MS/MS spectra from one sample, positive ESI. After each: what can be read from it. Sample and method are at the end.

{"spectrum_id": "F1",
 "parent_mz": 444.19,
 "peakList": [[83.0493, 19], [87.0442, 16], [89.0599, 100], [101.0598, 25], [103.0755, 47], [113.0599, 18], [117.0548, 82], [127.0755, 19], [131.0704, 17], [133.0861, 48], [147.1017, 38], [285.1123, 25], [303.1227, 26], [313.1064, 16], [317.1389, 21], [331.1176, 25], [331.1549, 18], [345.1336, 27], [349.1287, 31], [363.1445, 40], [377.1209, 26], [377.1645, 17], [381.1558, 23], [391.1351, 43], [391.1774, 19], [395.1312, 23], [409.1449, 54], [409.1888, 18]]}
Small ions: 147.1017 C7H15O3+, 133.0861 C6H13O3+, 131.0704 C6H11O3+, 127.0755 C7H11O2+, 117.0548 C5H9O3+, 113.0599 C6H9O2+, 103.0755 C5H11O2+, 101.0598 C5H9O2+, 89.0599 C4H9O2+, 87.0442 C4H7O2+, 83.0493 C5H7O+. Formula: undetermined. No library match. tR 5.3 min.

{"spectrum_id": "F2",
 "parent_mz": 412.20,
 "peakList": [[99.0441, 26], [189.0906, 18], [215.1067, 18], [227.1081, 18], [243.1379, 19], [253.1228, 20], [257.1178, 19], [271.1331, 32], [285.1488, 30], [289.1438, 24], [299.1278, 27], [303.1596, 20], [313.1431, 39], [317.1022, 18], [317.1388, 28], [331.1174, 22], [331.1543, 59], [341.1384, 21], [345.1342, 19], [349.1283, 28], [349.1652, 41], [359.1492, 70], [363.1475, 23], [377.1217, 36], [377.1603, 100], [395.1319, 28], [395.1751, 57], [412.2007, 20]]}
Small ions: 99.0441 C5H7O2+. Formula: undetermined. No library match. tR 5.4 min.

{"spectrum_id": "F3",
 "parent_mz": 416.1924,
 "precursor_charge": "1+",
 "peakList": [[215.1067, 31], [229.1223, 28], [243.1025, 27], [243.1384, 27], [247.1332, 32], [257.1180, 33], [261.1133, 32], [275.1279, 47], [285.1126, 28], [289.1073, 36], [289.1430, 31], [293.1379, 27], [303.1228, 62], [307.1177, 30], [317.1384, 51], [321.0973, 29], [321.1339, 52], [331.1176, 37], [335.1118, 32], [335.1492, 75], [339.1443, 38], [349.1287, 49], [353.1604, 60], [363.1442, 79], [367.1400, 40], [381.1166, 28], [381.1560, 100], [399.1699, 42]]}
Formula: undetermined. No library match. tR 5.4 min.

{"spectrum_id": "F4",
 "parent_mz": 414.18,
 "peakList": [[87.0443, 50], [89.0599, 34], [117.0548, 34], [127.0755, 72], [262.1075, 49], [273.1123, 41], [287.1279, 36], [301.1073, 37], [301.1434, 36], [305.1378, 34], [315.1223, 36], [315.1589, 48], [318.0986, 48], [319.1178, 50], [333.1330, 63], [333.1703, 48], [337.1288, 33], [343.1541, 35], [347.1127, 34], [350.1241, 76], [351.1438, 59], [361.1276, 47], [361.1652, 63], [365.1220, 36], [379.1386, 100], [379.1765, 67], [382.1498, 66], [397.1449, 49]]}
Likely metal adduct ion. (p = 0.59). tR 5.4 min.

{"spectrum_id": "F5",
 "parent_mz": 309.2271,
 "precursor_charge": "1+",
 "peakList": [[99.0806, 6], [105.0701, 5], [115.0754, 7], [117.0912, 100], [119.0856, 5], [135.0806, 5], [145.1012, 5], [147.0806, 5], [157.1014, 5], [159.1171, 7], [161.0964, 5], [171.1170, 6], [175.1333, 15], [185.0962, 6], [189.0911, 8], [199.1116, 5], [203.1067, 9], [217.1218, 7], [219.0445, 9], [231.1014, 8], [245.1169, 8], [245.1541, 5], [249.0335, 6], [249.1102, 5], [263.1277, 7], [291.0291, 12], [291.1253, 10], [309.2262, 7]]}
Small ions: 117.0912 C6H13O2+, 99.0806 C6H11O+. Formula: undetermined. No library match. tR 5.4 min.

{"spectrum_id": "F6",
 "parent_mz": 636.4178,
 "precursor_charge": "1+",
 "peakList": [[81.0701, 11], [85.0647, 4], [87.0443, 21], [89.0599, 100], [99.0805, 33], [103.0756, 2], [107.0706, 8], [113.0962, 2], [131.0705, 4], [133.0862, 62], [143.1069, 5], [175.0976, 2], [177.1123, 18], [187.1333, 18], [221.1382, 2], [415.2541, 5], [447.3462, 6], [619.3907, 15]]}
Small ions: 133.0862 C6H13O3+, 107.0706 C4H11O3+, 99.0805 C6H11O+, 89.0599 C4H9O2+, 87.0443 C4H7O2+, 81.0701 C6H9+. Formula: undetermined. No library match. tR 5.4 min.

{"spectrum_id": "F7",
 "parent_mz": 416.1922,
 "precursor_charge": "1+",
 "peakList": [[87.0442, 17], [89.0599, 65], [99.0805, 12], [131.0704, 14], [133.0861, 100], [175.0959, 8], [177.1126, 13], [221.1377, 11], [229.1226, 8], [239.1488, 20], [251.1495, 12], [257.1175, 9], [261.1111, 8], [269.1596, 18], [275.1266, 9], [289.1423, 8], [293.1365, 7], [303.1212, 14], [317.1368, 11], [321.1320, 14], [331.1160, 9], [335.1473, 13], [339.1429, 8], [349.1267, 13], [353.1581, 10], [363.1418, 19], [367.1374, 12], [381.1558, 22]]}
Small ions: 133.0861 C6H13O3+, 131.0704 C6H11O3+, 99.0805 C6H11O+, 89.0599 C4H9O2+, 87.0442 C4H7O2+. Formula: undetermined. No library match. tR 5.5 min.

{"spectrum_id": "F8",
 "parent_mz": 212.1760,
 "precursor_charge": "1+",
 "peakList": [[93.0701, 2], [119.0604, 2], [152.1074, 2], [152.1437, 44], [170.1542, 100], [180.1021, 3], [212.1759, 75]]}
Small ions: 170.1542 C10H20NO+, 152.1437 C10H18N+. Formula: undetermined. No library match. tR 5.5 min.

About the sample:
Study organism: Coral reef
This injection: setting: coral reef, Mo'orea (mesocosm incubation); material: seawater exudate (dissolved organic matter)
Project: IIN - Coral Reef Metabolites Moorea
MassIVE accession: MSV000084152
